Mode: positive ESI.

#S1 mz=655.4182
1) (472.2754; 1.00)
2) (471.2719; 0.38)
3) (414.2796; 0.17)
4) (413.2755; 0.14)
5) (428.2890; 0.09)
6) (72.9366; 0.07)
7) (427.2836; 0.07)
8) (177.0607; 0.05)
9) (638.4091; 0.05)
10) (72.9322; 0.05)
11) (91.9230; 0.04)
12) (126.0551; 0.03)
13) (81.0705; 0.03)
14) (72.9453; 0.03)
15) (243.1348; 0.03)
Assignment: Tentative composition C37H60NaO8+. A better scan would help confirm this. Retention time: 13.6 min.

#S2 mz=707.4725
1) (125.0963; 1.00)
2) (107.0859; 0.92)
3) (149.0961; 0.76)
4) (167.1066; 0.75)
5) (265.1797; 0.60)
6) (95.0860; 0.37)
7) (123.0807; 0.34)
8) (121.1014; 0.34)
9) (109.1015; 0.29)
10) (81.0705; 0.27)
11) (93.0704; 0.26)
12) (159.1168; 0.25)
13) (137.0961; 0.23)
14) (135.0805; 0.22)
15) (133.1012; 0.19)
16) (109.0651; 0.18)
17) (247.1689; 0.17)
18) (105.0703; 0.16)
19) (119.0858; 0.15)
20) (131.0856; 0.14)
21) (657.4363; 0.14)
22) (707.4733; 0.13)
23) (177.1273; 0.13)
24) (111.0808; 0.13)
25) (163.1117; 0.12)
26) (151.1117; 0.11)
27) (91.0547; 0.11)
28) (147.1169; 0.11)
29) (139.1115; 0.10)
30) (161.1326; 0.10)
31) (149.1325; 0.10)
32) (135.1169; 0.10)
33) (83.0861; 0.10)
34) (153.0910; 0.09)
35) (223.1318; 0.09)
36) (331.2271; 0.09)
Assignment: Ion formula C40H67O10+; adduct and structure open. Retention time: 13.6 min.
Chance of each structure: 0.30 Nigericin, COC1CC(CC2CCC(C)C(C(C)C(=O)O)O2)OC2(OC(C)(C3CCC(C)(C4OC(C5OC(O)(CO)C(C)CC5C)CC4C)O3)CC2C)C1C as [M+H-H2O]+; 0.14 COC1CC(CC2CCC(C)C(C(C)C(=O)O)O2)OC2(OC(C)(C3CCC(C)(C4OC(C5OC(C=O)C(C)CC5C)CC4C)O3)CC2C)C1C as [M+H]+; 0.05 Abierixin, COC1CC(CC(O)CCC(C)C=C(C)C(=O)O)OC2(OC(C)(C3CCC(C)(C4OC(C5OC(O)(CO)C(C)CC5C)CC4C)O3)CC2C)C1C as [M+H-H2O]+; 0.51 not listed
Peak formulas, by exact mass: 707.4733 C40H67O10+ precursor; 657.4363 C39H61O8+; 331.2271 C21H31O3+; 265.1797 C16H25O3+; 247.1689 C16H23O2+; 177.1273 C12H17O+; 167.1066 C10H15O2+; 163.1117 C11H15O+; 161.1326 C12H17+; 159.1168 C12H15+; 153.0910 C9H13O2+; 151.1117 C10H15O+; 149.1325 C11H17+; 149.0961 C10H13O+; 147.1169 C11H15+; 139.1115 C9H15O+; 137.0961 C9H13O+; 135.1169 C10H15+; 135.0805 C9H11O+; 133.1012 C10H13+; 131.0856 C10H11+; 125.0963 C8H13O+; 123.0807 C8H11O+; 121.1014 C9H13+; 119.0858 C9H11+; 111.0808 C7H11O+; 109.1015 C8H13+; 109.0651 C7H9O+; 107.0859 C8H11+; 105.0703 C8H9+; 95.0860 C7H11+; 93.0704 C7H9+; 91.0547 C7H7+; 83.0861 C6H11+; 81.0705 C6H9+

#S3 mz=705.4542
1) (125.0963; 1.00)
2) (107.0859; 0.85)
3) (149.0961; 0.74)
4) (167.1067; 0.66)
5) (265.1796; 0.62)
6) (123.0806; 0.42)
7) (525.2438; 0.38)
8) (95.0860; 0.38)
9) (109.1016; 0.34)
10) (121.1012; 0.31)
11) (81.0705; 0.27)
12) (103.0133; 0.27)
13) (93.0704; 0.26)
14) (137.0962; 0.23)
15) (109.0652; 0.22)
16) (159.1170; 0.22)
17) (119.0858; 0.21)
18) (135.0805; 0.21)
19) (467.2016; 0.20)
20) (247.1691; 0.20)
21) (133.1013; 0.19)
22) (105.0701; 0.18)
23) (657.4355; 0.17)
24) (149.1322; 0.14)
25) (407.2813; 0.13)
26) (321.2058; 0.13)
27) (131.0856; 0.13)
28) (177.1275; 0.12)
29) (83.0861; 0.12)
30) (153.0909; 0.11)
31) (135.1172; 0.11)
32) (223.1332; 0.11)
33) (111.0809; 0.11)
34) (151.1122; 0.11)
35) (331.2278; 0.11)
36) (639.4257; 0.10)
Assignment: Tentative composition C40H65O10+. Retention time: 13.7 min.
Peak formulas, by exact mass: 657.4355 C39H61O8+; 639.4257 C39H59O7+; 331.2278 C21H31O3+; 321.2058 C19H29O4+; 265.1796 C16H25O3+; 247.1691 C16H23O2+; 223.1332 C13H19O3+; 177.1275 C12H17O+; 167.1067 C10H15O2+; 159.1170 C12H15+; 153.0909 C9H13O2+; 151.1122 C10H15O+; 149.1322 C11H17+; 149.0961 C10H13O+; 137.0962 C9H13O+; 135.1172 C10H15+; 135.0805 C9H11O+; 133.1013 C10H13+; 131.0856 C10H11+; 125.0963 C8H13O+; 123.0806 C8H11O+; 121.1012 C9H13+; 119.0858 C9H11+; 111.0809 C7H11O+; 109.1016 C8H13+; 109.0652 C7H9O+; 107.0859 C8H11+; 105.0701 C8H9+; 95.0860 C7H11+; 93.0704 C7H9+; 83.0861 C6H11+; 81.0705 C6H9+

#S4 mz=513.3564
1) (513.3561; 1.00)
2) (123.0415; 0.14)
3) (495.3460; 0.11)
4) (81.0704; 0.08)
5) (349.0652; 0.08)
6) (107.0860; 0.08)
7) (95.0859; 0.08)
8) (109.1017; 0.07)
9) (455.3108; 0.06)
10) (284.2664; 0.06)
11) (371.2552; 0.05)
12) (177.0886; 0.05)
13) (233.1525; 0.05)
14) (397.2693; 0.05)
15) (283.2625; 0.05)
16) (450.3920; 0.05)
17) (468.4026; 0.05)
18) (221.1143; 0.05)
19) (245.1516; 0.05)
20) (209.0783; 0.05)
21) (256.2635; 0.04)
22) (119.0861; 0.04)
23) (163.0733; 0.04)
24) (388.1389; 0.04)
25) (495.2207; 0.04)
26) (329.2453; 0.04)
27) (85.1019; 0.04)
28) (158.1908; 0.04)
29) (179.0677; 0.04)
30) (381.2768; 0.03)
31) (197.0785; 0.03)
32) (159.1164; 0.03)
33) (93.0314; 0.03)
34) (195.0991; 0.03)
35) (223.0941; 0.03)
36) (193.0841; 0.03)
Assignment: Precursor loses H2O to 495.3460. Small ions: 158.1908 C10H24N+, 119.0861 C9H11+, 109.1017 C8H13+, 107.0860 C8H11+, 95.0859 C7H11+, 81.0704 C6H9+. Retention time: 13.9 min.

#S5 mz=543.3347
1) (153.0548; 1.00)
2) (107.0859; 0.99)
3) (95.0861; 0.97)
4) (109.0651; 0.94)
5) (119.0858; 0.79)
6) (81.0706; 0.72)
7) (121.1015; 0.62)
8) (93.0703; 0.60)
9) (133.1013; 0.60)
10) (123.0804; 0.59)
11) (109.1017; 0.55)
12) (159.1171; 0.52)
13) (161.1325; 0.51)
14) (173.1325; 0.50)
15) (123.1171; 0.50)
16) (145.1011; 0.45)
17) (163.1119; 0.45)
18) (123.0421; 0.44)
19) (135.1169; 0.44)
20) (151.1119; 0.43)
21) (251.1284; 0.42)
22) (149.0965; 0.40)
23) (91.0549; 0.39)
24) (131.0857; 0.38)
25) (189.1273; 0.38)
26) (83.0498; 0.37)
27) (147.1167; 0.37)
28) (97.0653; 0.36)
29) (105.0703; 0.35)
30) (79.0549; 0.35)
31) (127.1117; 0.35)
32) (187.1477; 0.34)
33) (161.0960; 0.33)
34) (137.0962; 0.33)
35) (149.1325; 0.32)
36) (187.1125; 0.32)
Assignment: Formula candidates: C29H51O7S+ (90% of fragment height); C31H48N2O4P+ (90% of fragment height). Small ions: 173.1325 C13H17+, 163.1119 C11H15O+, 161.1325 C12H17+, 161.0960 C11H13O+, 159.1171 C12H15+, 153.0548 C8H9O3+, 151.1119 C10H15O+, 149.1325 C11H17+, 149.0965 C10H13O+, 147.1167 C11H15+, 145.1011 C11H13+, 137.0962 C9H13O+, 135.1169 C10H15+, 133.1013 C10H13+, 131.0857 C10H11+, 127.1117 C8H15O+, 123.1171 C9H15+, 123.0804 C8H11O+, 121.1015 C9H13+, 119.0858 C9H11+, 109.1017 C8H13+, 109.0651 C7H9O+, 107.0859 C8H11+, 105.0703 C8H9+, 97.0653 C6H9O+, 95.0861 C7H11+, 93.0703 C7H9+. Retention time: 14.0 min.

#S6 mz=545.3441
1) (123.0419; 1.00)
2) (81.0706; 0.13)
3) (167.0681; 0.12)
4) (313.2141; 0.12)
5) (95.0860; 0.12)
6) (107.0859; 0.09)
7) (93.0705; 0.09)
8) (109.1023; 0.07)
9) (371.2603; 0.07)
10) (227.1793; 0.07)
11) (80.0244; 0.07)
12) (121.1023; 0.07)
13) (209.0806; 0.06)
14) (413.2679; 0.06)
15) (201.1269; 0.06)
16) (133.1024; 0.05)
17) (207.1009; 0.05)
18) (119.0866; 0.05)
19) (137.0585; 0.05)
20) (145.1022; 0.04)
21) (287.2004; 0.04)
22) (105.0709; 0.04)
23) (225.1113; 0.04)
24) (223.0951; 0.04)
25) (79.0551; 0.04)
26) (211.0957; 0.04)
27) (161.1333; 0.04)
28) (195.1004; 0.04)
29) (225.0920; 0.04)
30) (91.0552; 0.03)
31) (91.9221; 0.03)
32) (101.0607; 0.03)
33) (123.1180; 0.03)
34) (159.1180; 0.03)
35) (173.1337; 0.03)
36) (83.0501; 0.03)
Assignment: Small ions: 107.0859 C8H11+, 95.0860 C7H11+, 93.0705 C7H9+, 80.0244 C3H2N3+. Retention time: 14.1 min.

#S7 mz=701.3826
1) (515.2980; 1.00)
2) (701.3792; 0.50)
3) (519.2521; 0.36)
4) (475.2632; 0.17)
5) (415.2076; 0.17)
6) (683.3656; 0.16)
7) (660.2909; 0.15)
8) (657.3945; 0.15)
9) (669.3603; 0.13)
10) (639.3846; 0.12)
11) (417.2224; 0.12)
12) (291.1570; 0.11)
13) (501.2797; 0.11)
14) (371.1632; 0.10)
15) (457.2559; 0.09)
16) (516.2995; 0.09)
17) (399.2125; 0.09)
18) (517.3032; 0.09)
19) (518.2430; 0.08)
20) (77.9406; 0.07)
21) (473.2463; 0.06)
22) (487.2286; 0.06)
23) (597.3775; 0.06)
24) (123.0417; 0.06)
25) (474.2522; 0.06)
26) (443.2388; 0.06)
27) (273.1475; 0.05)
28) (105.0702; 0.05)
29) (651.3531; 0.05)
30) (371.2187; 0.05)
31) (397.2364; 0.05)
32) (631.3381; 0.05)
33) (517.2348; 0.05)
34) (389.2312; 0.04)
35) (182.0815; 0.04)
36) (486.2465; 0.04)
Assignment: Precursor loses CO2 to 657.3945. Small ions: 105.0702 C8H9+. Retention time: 14.1 min.

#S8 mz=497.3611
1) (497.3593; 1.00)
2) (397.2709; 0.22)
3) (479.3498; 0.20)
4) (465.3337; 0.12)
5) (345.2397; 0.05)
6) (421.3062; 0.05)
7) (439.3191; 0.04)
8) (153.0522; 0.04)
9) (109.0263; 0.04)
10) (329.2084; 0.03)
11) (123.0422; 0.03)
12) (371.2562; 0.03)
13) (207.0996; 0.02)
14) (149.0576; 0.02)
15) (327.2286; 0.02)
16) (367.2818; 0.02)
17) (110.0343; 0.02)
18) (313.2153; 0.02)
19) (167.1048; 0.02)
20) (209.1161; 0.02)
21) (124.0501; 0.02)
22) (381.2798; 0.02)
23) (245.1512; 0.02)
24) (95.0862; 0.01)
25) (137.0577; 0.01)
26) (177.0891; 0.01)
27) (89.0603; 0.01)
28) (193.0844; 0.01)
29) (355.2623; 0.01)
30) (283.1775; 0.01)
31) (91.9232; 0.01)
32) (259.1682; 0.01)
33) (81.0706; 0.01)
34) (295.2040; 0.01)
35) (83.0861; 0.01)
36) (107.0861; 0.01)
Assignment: Formula candidates: C25H54O7P+ (47% of fragment height); C30H50NaO4+ (88% of fragment height). Small ions: 89.0603 C4H9O2+. Retention time: 14.1 min.

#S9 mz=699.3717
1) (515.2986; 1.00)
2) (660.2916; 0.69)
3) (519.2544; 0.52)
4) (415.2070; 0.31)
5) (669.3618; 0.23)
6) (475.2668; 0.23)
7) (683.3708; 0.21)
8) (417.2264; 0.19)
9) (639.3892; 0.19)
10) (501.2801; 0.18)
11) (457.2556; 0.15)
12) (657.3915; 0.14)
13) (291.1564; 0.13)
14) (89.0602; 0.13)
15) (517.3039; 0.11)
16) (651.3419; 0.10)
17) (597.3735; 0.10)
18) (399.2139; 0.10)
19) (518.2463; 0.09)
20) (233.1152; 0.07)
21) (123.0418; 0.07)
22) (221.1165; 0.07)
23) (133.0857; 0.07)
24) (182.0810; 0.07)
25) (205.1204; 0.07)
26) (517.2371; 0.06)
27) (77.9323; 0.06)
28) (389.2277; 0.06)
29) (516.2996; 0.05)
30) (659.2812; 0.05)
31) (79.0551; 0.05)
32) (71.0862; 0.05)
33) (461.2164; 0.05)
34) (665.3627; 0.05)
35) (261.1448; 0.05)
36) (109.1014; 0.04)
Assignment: Precursor loses CH2O to 669.3618. Small ions: 133.0857 C6H13O3+, 89.0602 C4H9O2+. Retention time: 14.2 min.

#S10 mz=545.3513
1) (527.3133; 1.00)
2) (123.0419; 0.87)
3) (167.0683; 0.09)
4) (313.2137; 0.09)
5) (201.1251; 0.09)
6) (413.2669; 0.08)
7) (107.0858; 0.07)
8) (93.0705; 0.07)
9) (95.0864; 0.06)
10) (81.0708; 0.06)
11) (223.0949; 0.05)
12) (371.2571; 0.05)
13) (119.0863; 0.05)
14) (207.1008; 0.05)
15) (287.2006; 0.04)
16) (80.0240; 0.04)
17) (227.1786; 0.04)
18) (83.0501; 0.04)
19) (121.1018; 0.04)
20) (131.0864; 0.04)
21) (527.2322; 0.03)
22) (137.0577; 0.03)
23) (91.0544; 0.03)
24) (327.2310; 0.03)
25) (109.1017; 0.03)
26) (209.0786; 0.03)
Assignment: Small ions: 107.0858 C8H11+, 93.0705 C7H9+. Retention time: 14.2 min.

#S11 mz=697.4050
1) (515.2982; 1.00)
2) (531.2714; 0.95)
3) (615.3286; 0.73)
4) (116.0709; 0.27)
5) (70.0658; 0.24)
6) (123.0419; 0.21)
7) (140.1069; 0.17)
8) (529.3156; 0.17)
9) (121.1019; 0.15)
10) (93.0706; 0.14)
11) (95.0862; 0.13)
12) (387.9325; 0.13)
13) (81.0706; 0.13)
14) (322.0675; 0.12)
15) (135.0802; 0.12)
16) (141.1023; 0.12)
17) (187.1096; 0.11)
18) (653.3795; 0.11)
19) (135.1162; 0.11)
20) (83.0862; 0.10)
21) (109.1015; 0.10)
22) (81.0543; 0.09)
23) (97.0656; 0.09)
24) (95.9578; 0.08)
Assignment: Small ions: 141.1023 C7H13N2O+, 140.1069 C8H14NO+, 135.0802 C9H11O+, 116.0709 C5H10NO2+, 109.1015 C8H13+. Retention time: 14.2 min.

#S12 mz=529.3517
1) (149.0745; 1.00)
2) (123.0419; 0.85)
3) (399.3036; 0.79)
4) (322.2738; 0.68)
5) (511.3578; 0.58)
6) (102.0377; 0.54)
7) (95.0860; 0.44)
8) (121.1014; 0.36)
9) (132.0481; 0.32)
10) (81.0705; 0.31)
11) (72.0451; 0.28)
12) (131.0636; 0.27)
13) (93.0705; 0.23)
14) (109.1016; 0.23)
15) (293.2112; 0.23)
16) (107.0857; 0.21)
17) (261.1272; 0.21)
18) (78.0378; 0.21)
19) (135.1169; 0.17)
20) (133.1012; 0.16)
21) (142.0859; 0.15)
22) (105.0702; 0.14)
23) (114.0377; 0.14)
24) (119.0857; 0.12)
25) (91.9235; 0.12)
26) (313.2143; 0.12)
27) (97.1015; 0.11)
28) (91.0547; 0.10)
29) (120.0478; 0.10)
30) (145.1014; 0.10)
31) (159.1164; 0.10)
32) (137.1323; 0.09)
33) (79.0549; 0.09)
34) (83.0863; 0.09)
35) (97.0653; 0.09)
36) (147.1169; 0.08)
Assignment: Small ions: 147.1169 C11H15+, 145.1014 C11H13+, 137.1323 C10H17+, 135.1169 C10H15+, 133.1012 C10H13+, 121.1014 C9H13+, 119.0857 C9H11+, 109.1016 C8H13+, 107.0857 C8H11+, 105.0702 C8H9+, 97.1015 C7H13+, 97.0653 C6H9O+, 95.0860 C7H11+, 91.0547 C7H7+, 81.0705 C6H9+. Retention time: 14.2 min.

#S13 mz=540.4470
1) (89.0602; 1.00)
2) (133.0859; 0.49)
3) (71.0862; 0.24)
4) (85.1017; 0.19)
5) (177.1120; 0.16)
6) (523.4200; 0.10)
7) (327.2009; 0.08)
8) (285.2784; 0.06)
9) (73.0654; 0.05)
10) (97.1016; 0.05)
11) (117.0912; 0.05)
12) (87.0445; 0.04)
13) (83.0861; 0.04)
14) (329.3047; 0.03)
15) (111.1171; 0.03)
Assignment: Tentatively CCCCCCCCCCCCCCOCCOCCOCCOCCOCCOCCOCCO or a related isomer (C28H58O8, [M+NH4]+). Likely class: Organooxygen compounds. Retention time: 14.3 min.
Chance of each structure for C28H58O8 [M+NH4]+: 0.53 CCCCCCCCCCCCCCOCCOCCOCCOCCOCCOCCOCCO; 0.47 not listed
Peak formulas, by exact mass: 523.4200 C28H59O8+; 285.2784 C18H37O2+; 117.0912 C6H13O2+; 97.1016 C7H13+; 87.0445 C4H7O2+; 85.1017 C6H13+; 73.0654 C4H9O+; 71.0862 C5H11+

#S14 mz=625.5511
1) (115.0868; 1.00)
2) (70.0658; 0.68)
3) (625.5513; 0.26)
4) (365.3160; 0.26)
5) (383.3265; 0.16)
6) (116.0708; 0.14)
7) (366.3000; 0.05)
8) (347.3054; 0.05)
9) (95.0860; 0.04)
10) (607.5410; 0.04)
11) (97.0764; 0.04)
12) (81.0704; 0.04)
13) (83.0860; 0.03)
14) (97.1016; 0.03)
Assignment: C37H73N2O5+; most likely C37H72N2O5 as [M+H]+. No structure assigned. Likely class: Carboxylic acids and derivatives. Retention time: 14.3 min.
Chance of each structure for C37H72N2O5 [M+H]+: 0.15 Ornithine-containing lipid, CC(C)CCCCCCCCCCCC(=O)OC(CCCCCCCCCCCC(C)C)CC(=O)NC(CCCN)C(=O)O; 0.06 CCCCCCCCCCCCCCC(CC(=O)NC(CCCN)C(=O)O)OC(=O)CCCCCCCCCCCC(C)C (in silico); 0.03 CCCCCCCCCCCCCCC(=O)OC(CCCCCCCCCCCCCC)CC(=O)NC(CCCN)C(=O)O (in silico); 0.76 not listed
Peak formulas, by exact mass: 625.5513 C37H73N2O5+ precursor; 383.3265 C22H43N2O3+; 366.3000 C22H40NO3+; 365.3160 C22H41N2O2+; 116.0708 C5H10NO2+; 115.0868 C5H11N2O+; 95.0860 C7H11+; 70.0658 C4H8N+

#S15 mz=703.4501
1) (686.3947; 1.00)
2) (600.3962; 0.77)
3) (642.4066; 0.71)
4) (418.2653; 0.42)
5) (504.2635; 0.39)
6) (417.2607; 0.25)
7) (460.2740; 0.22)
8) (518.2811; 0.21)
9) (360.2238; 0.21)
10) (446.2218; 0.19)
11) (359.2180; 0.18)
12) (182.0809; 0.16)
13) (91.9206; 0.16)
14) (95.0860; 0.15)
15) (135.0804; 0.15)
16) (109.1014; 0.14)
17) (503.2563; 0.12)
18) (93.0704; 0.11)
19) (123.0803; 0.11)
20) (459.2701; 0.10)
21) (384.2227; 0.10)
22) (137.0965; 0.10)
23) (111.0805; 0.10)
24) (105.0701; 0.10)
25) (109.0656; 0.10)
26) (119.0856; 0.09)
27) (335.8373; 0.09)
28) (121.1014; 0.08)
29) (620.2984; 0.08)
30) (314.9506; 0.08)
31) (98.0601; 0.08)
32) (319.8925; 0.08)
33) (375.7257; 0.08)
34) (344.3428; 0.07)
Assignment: Small ions: 137.0965 C9H13O+, 135.0804 C9H11O+, 123.0803 C8H11O+, 121.1014 C9H13+, 119.0856 C9H11+, 111.0805 C7H11O+, 109.1014 C8H13+, 105.0701 C8H9+, 98.0601 C5H8NO+, 95.0860 C7H11+, 93.0704 C7H9+. Retention time: 14.3 min.

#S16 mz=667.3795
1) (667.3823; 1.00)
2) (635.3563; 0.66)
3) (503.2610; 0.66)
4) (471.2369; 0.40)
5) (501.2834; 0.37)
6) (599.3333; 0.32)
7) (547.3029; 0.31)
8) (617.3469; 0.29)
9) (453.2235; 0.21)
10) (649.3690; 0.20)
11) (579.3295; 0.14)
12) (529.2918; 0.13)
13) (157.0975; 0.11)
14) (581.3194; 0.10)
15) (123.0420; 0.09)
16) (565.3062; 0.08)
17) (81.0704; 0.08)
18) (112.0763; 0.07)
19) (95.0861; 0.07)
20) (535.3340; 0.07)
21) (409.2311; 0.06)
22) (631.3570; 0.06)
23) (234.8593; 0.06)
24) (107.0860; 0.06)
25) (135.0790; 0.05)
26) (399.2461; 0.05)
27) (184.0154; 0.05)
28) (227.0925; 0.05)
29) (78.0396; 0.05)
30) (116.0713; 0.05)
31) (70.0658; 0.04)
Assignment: Precursor loses H2O to 649.3690. Small ions: 157.0975 C7H13N2O2+, 112.0763 C6H10NO+, 107.0860 C8H11+, 95.0861 C7H11+, 81.0704 C6H9+. Retention time: 14.4 min.

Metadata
Sample origin: Streptomyces scabiei
Instrument: Q Exactive
Strain: 87.22
Medium: modified YMS agar
Extract: ethyl acetate
Genotype: wild type
Study: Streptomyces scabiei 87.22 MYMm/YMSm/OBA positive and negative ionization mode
